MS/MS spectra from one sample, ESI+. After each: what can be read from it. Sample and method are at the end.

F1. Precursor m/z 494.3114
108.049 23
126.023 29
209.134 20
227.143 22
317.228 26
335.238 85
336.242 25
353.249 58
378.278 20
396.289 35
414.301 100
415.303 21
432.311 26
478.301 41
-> Tentative composition C27H44NO7+. Class: Steroids and steroid derivatives. Observed at 4.3 min.
Peak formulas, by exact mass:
209.134 C16H17+
317.228 C24H29+
335.238 C24H31O+
353.249 C24H33O2+
378.278 C23H38O4+•
396.289 C23H40O5+•
414.301 C26H40NO3+

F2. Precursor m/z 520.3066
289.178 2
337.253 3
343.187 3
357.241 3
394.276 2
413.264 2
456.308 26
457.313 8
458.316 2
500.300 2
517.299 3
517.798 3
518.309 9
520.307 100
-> Composition C27H47NNaO5S+; not identified further. This ion alone may not settle the call. Observed at 4.6 min.

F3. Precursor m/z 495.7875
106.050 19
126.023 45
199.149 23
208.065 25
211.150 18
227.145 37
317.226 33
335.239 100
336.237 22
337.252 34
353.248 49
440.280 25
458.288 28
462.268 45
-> By mass alone: 106.050 C3H8NO3+. Observed at 4.3 min.

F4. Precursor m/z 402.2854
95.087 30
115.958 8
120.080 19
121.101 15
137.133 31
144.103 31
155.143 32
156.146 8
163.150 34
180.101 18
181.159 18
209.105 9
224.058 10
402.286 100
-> Tentative composition C21H40NO6+. Observed at 4.6 min.
Peak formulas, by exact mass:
95.087 C7H11+
121.101 C9H13+
137.133 C10H17+
144.103 C7H14NO2+
163.150 C12H19+
181.159 C12H21O+
209.105 C11H15NO3+•
402.286 C21H40NO6+ precursor

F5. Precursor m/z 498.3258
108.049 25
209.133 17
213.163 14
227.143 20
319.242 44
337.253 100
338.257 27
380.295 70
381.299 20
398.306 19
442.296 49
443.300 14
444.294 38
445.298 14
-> [M+H]+ of C27H47NO5S, probably CC(CCC(=O)NCCS(C)=O)C1CCC2C3C(O)CC4CC(O)CCC4(C)C3CC(O)C12C. Class: Steroids and steroid derivatives. Observed at 4.6 min.
Peak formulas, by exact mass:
108.049 C3H10NOS+
209.133 C16H17+
227.143 C16H19O+
319.242 C24H31+
337.253 C24H33O+
380.295 C26H38NO+
398.306 C26H40NO2+
444.294 C27H42NO2S+
Candidates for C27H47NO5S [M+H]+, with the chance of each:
CC(CCC(=O)NCCS(C)=O)C1CCC2C3C(O)CC4CC(O)CCC4(C)C3CC(O)C12C (0.74)
not listed (0.26)

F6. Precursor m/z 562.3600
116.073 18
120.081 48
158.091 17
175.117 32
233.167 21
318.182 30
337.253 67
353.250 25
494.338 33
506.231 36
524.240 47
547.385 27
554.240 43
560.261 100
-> Composition C29H48N5O6+; not identified further. This scan alone may not settle the call. Observed at 4.4 min.

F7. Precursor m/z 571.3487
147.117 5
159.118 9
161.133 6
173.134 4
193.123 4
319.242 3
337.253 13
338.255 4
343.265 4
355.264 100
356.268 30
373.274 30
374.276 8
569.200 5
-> Composition C30H51O10+; not identified further. This scan alone may not settle the call. Much of the strong signal is not assigned to this ion. Observed at 4.4 min.

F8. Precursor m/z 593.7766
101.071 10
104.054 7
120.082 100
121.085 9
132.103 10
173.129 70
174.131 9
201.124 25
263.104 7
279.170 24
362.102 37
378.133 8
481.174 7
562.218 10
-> By mass alone: 132.103 C6H14NO2+, 101.071 C4H9N2O+. Observed at 4.4 min.

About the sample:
Source: Mus musculus
MS platform: impact
Study design: Untargeted LC-MS/MS metabolomics of a large set of mouse-derived samples arranged in 96-well plates, with solvent blanks, 50% methanol controls and standard mix QCs.
Method: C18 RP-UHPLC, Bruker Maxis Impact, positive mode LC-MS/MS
Tags: GNPS, Metabolomics, mus musculus
Accession: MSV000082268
